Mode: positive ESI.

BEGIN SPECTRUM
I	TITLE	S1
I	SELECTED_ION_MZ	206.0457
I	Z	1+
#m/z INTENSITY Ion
206.046 100 C5H13NNaO4S+ precursor
146.972 68 C2H4NaO4S+ (loss of C3H9N)
86.097 23 C5H12N+
126.089 6 C5H13NNaO+ (loss of SO3)
149.024 6
90.977 3
END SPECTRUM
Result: [M+Na]+ of C5H13NO4S, probably choline sulfate, C[N+](C)(C)CCOS(=O)(=O)[O-]. Likely class: Organic sulfuric acids and derivatives. Eluted at 64 s.
Ranked candidates for C5H13NO4S [M+Na]+: choline sulfate, C[N+](C)(C)CCOS(=O)(=O)[O-], p=0.80; none of these, p=0.20

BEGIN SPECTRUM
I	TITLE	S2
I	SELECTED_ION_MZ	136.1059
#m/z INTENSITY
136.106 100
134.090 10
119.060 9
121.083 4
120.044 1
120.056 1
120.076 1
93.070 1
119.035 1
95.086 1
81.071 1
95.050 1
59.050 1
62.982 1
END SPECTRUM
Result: Unassigned. Eluted at 64 s.

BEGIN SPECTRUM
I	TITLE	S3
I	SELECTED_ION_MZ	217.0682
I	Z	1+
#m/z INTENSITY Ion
142.996 100 C3H4NaO5+ (loss of C4H10O)
217.068 97 C7H14NaO6+ precursor
95.050 53 C6H7O+
160.022 41
173.081 40
155.070 39
111.044 28 C6H7O2+
80.949 19
57.071 17 C4H9+
53.039 13 C4H5+
144.000 12
105.045 11
96.053 10
157.025 6
89.060 6 C4H9O2+
90.977 5
101.060 5 C5H9O2+
142.004 5
118.087 4
83.050 4 C5H7O+
129.055 4 C6H9O3+ (loss of CH5NaO3)
END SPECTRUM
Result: Ion formula probably C7H14NaO6+. The call may need more than this one scan. Eluted at 64 s.

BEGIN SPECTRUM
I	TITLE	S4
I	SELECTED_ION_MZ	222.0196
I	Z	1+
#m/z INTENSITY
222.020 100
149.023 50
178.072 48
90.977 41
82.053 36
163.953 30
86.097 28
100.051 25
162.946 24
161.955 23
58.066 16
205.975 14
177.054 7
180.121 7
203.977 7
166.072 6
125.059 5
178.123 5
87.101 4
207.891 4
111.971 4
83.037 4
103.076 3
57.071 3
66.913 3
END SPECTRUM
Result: Ion formula probably C5H13KNO4S+. The call may need more than this one scan. Eluted at 64 s.

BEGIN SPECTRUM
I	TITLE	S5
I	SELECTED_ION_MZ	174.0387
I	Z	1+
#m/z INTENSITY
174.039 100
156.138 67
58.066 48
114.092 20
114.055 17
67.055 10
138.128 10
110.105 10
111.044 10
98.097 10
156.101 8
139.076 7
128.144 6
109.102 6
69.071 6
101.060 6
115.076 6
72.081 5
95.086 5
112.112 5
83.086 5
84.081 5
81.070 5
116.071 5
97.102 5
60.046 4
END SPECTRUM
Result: Ion formula probably C5H5N5NaO+. Another ion of the same compound would help confirm this. Eluted at 65 s.

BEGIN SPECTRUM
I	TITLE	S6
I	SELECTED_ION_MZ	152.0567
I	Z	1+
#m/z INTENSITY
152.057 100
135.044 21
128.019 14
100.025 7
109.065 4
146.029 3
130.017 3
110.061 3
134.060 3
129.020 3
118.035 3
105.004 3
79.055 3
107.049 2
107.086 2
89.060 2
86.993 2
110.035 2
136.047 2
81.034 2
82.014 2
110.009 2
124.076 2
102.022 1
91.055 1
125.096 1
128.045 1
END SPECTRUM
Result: Ion formula probably C5H6N5O+. This scan alone may not settle the call. Eluted at 68 s.

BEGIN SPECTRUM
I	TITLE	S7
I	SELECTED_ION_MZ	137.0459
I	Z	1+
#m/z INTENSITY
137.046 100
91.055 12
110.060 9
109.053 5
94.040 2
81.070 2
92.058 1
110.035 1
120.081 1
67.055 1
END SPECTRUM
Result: Ion formula probably C5H5N4O+. The call may need more than this one scan. Eluted at 69 s.

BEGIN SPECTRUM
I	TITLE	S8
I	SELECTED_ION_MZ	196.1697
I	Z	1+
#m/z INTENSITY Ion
91.055 100 C7H7+
69.071 61 C5H9+
142.098 35
110.071 28
55.055 27 C4H7+
83.086 26 C6H11+
95.086 25 C7H11+
84.960 23
125.003 23
81.070 23 C6H9+
158.002 22
74.931 21
74.097 21 C4H12N+
97.102 20 C7H13+ (loss of C5H9NO)
107.086 19 C8H11+ (loss of C4H11NO)
97.065 19 C6H9O+ (loss of C6H13N)
140.070 17
100.076 17 C5H10NO+ (loss of C7H12)
154.834 16
57.071 16 C4H9+
61.022 16
71.086 15 C5H11+
54.065 12
END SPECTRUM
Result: Ion formula probably C12H22NO+. Eluted at 70 s.

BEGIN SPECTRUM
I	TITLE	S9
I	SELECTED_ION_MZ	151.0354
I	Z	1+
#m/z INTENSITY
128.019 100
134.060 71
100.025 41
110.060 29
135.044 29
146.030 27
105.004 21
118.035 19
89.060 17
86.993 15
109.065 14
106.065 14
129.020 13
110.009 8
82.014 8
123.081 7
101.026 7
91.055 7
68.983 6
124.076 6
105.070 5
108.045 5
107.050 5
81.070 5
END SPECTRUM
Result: Likely magnesium adduct ion: MgC5H7N2O2+. This scan alone may not settle the call. Eluted at 71 s.

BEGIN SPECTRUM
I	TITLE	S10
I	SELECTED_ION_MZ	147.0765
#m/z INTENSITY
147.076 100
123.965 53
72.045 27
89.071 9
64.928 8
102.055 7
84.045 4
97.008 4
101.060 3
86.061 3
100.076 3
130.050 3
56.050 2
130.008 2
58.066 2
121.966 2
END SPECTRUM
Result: Ion formula C5H11N2O3+; adduct and structure open. Eluted at 71 s.

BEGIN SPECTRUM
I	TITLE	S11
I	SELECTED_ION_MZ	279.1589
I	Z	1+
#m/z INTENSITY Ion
149.023 100 C8H5O3+
57.071 12 C4H9+
150.027 7
END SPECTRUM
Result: C16H23O4+; most likely C16H22O4 as [M+H]+. No structure assigned. Likely class: Benzene and substituted derivatives. Eluted at 72 s.
Ranked candidates for C16H22O4 [M+H]+: Dibutyl phthalate, CCCCOC(=O)c1ccccc1C(=O)OCCCC, p=0.30; Diisobutyl phthalate, CC(C)COC(=O)c1ccccc1C(=O)OCC(C)C, p=0.11; none of these, p=0.59

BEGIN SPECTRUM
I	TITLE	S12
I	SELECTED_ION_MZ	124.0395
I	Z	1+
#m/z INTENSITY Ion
124.039 100 C6H6NO2+ precursor
80.050 12 C5H6N+ (loss of CO2)
96.045 7 C5H6NO+ (loss of CO)
81.070 4
79.055 3
107.086 2
67.055 2
100.025 2
88.024 2
55.055 2
79.019 2 C5H3O+ (loss of CH3NO)
95.086 2
56.966 1
83.050 1
118.035 1
96.081 1
109.053 1
END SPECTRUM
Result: [M+H]+ of C6H5NO2; best candidate, uncertain: nicotinic acid, O=C(O)c1cccnc1. Likely class: Pyridines and derivatives. Eluted at 73 s.
Ranked candidates for C6H5NO2 [M+H]+: nicotinic acid, O=C(O)c1cccnc1, p=0.59; Isonicotinic acid, O=C(O)c1ccncc1, p=0.10; 1,4-dihydrofuro[3,4-b]pyrrol-6-one, O=C1OCc2cc[nH]c21, p=0.05; none of these, p=0.26

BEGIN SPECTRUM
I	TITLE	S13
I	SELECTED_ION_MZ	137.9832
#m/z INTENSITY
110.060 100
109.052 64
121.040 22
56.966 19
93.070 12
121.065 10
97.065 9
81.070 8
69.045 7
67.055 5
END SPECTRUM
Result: No confident match or formula. Eluted at 73 s.

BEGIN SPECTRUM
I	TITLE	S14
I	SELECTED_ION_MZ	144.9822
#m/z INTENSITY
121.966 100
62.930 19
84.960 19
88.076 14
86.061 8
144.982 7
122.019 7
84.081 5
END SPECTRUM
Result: Likely iron adduct ion: FeC3H7NO2+. Eluted at 73 s.

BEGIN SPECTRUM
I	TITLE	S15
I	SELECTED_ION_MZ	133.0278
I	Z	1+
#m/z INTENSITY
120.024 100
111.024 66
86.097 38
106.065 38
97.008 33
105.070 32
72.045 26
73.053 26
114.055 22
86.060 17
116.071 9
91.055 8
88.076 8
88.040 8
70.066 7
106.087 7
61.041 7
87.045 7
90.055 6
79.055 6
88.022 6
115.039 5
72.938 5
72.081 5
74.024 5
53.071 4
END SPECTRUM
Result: Small ions: 86.060 C4H8NO+. Eluted at 74 s.

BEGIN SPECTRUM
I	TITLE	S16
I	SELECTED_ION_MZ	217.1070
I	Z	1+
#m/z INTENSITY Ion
142.996 100
95.050 43 C6H7O+
173.081 42 C8H13O4+ (loss of C2H4O)
155.070 39 C8H11O3+ (loss of C2H6O2)
160.022 36
111.044 27 C6H7O2+
217.105 17 C10H17O5+ precursor
57.071 14 C4H9+
53.040 13 C4H5+
105.045 12
143.999 9
129.055 8 C6H9O3+ (loss of C4H8O2)
96.053 7
101.060 7 C5H9O2+
89.060 7 C4H9O2+
142.004 6
83.050 5 C5H7O+
55.055 5 C4H7+
END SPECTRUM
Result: Ion formula probably C10H17O5+. Eluted at 74 s.

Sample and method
Organism listed for the study: Water
Study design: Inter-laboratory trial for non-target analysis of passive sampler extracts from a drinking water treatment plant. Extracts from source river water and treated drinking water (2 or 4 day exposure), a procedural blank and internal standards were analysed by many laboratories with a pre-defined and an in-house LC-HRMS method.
Method: in-house method, reversed-phase LC-HRMS
Material: river water passive sampler extract
